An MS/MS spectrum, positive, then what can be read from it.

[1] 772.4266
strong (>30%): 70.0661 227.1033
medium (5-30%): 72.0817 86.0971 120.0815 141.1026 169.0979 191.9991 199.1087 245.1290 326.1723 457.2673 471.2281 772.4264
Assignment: Small ions: 169.0979 C8H13N2O2+, 141.1026 C7H13N2O+, 120.0815 C8H10N+. Possible markers: 120.0815 (phenylalanine immonium). No formula scored well. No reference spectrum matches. tR 10.2 min.

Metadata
Sample origin: Bacillus amyloliquefaciens
Acquired on: Q Exactive
Preparation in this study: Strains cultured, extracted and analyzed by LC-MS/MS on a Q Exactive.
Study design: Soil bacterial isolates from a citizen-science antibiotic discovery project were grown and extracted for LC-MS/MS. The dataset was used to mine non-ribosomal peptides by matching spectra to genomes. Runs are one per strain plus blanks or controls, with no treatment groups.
Strain: GZYCT-4
Dataset: Tiny Earth JGI strains Batch 1
